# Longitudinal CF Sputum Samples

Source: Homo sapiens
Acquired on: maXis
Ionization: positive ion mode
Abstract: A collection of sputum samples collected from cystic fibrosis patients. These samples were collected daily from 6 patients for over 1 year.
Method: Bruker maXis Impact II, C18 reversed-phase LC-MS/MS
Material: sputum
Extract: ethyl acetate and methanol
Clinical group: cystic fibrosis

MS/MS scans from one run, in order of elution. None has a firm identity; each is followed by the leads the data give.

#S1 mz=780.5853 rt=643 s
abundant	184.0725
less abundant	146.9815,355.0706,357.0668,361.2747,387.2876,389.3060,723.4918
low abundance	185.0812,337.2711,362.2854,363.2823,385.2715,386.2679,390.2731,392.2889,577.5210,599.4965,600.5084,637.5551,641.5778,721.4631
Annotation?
Best ion formula, uncertain: C45H83NO7P+.
Peak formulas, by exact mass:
  185.0812 C9H13O4+
  337.2711 C21H37O3+
  361.2747 C23H37O3+
  362.2854 C26H36N+
  387.2876 C25H39O3+
  389.3060 C25H41O3+
  390.2731 C20H41NO4P+
  392.2889 C20H43NO4P+
  577.5210 C37H69O4+

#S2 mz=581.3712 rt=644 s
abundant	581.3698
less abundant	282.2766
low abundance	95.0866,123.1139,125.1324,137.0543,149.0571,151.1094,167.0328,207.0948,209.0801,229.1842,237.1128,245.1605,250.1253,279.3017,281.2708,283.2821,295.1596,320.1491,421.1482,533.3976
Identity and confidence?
By mass alone: 125.1324 C9H17+, 95.0866 C7H11+.

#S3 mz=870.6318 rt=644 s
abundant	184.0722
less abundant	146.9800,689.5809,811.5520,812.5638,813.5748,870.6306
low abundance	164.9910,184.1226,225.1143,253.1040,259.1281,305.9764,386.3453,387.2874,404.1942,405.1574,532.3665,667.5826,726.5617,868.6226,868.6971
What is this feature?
Best ion formula, uncertain: C50H90NNaO7P+. Another ion of the same compound would help confirm this. Confidence 0.87.
Peak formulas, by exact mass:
  164.9910 C2H7NaO5P+
  811.5520 C47H81NaO7P+ loss of C3H9N
  813.5748 C47H83NaO7P+ loss of C3H7N
  870.6306 C50H90NNaO7P+ precursor

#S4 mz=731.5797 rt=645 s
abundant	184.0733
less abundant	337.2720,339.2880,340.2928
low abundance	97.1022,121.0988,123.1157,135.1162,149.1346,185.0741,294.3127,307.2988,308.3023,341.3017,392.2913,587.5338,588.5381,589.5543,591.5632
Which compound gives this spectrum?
Composition C41H81NO7P+; not identified further. Likely class: Glycerophospholipids. What was isolated is the M+1 isotope of that ion. Confidence 0.94.

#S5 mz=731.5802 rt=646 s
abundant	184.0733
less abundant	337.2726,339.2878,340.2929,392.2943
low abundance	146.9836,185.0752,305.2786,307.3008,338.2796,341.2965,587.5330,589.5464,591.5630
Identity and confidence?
Best ion formula, uncertain: C41H81NO7P+. Likely class: Glycerophospholipids. What was isolated is the M+1 isotope of that ion. Confidence 0.86.

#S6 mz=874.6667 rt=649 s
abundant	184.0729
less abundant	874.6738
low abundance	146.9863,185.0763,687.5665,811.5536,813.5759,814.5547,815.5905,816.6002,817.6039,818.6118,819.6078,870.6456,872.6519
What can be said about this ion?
Likely the lipid PC O-44:7 (C52H92NO7P, [M+H]+). A better scan would help confirm this. Confidence 0.70.
Peak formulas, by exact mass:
  815.5905 C49H84O7P+ loss of C3H9N
  817.6039 C49H86O7P+ loss of C3H7N
  874.6738 C52H93NO7P+ precursor

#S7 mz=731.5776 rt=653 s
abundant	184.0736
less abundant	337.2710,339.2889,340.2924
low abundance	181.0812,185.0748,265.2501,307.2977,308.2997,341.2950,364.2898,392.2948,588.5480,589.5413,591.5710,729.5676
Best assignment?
Composition C41H81NO7P+; not identified further. Likely class: Glycerophospholipids. What was isolated is the M+1 isotope of that ion. Confidence 0.94.

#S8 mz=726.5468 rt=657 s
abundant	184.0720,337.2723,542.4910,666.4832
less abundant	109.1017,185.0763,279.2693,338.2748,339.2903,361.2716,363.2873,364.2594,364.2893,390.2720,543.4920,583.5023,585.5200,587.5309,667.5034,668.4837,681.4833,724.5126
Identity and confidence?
Best ion formula, uncertain: C41H77NO7P+. A better scan would help confirm this. Confidence 0.84.
Peak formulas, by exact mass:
  109.1017 C8H13+
  279.2693 C19H35O+
  337.2723 C21H37O3+
  339.2903 C21H39O3+
  361.2716 C23H37O3+
  363.2873 C23H39O3+
  542.4910 C36H64NO2+
  585.5200 C39H69O3+
  666.4832 C38H69NO6P+ loss of C3H8O
  667.5034 C39H72O6P+ loss of C2H5NO
  681.4833 C39H70O7P+ loss of C2H7N
